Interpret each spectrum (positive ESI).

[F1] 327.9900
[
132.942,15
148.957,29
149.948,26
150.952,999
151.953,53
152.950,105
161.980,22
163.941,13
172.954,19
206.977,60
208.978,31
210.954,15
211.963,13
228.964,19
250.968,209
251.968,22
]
Reads as inorganic or metal-containing ion. RT 48 s.

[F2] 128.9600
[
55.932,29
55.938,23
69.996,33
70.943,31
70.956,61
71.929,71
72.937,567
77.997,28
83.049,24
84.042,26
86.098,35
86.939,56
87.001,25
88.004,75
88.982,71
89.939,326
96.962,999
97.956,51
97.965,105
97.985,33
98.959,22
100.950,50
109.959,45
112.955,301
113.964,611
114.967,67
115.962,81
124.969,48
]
Reads as inorganic or metal-containing ion. RT 749 s.

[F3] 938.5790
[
126.055,12
138.056,81 <C7H8NO2+>
168.066,238 <C8H10NO3+>
169.070,22
186.076,48 <C8H12NO4+>
204.087,266 <C8H14NO5+>
205.089,21
222.097,55 <C8H16NO6+>
336.129,999 <C13H22NO9+>
336.186,12
337.132,168
338.134,27
350.148,10
354.140,173 <C13H24NO10+>
355.143,27
439.358,41 <C30H47O2+>
440.362,15
482.187,40
483.191,10
]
Best ion formula, uncertain: C50H84NO15+. RT 304 s.

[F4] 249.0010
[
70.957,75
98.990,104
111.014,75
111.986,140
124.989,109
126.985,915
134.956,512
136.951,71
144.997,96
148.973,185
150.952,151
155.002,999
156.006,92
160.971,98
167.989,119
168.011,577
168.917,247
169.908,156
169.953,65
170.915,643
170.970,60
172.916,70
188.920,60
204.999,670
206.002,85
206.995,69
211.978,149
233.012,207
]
Reads as iron adduct ion (FeC11H13OS+). RT 71 s.

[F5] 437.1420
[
107.050,76 <C7H7O+>
119.050,136 <C8H7O+>
123.044,505 <C7H7O2+>
124.048,37
147.044,116 <C9H7O2+>
151.041,51 <C8H7O3+>
163.039,281 <C9H7O3+>
165.055,242 <C9H9O3+>
179.033,38
187.075,30
193.049,29
221.046,54 <C11H9O5+>
255.065,187 <C15H11O4+>
256.069,29
257.081,805 <C15H13O4+>
258.085,124
267.065,131
285.076,999 <C16H13O5+>
286.080,189
287.086,56
297.077,63
303.085,59 <C16H15O6+>
315.086,62 <C17H15O6+>
343.082,75 <C18H15O7+ (loss of C3H10O3)>
391.115,35
409.129,54
419.113,99
420.118,30
]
Ion C21H25O10+, likely [M+H]+ of C21H24O10; structure open. RT 193 s.

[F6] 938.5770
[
126.055,23
138.056,83 <C7H8NO2+>
168.066,218 <C8H10NO3+>
169.071,23
186.077,43 <C8H12NO4+>
204.088,719 <C8H14NO5+>
205.090,82
205.195,12
222.098,148 <C8H16NO6+>
314.122,22
336.129,999 <C13H22NO9+>
337.133,139
338.135,28
350.144,94 <C14H24NO9+>
351.145,17
354.140,365 <C13H24NO10+>
355.145,55
368.155,35
439.357,44 <C30H47O2+>
440.359,12
482.188,549
483.190,115
484.195,24
500.197,70
501.205,12
660.443,12
792.487,54 <C43H70NO12+>
793.502,22
]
Best ion formula, uncertain: C50H84NO15+. RT 351 s.

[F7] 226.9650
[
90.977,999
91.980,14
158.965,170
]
Reads as inorganic or metal-containing ion. RT 26 s.

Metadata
Source: Camellia sinensis
Study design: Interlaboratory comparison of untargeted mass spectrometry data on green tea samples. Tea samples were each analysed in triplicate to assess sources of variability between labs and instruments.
Material: green tea
Dataset: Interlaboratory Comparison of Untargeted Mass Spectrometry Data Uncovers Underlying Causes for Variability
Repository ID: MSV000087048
